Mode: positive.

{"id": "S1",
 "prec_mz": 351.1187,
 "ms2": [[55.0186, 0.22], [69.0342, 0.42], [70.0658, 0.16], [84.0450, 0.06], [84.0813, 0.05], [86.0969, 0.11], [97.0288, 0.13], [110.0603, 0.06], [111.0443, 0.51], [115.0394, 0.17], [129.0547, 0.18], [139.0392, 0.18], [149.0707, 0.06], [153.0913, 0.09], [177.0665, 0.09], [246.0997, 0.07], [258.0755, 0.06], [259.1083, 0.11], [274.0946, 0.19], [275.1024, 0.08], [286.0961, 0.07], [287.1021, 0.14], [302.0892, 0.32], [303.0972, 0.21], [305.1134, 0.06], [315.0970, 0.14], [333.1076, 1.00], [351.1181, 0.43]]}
Ion formula C16H19N2O7+; adduct and structure open. CE 27.5.
Annotated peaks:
  351.1181 precursor
  305.1134 C15H17N2O5+ (loss of CH2O2)
  274.0946 C14H14N2O4+•
  259.1083 C14H15N2O3+ (loss of C2H4O4)
  177.0665 C9H9N2O2+ (loss of C7H10O5)
  153.0913 C9H13O2+ (loss of C7H6N2O5)
  149.0707 C8H9N2O+
  139.0392 C7H7O3+
  129.0547 C6H9O3+
  115.0394 C5H7O3+
  111.0443 C6H7O2+
  110.0603 C6H8NO+
  97.0288 C5H5O2+
  86.0969 C5H12N+
  84.0813 C5H10N+
  84.0450 C4H6NO+
  70.0658 C4H8N+
  69.0342 C4H5O+
  55.0186 C3H3O+

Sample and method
Source given for the study: Marchantia polymorpha
Instrument: Q Exactive
Study: Reference metabolome of Marchantia polymorpha, several tissues, redundant spectra removed
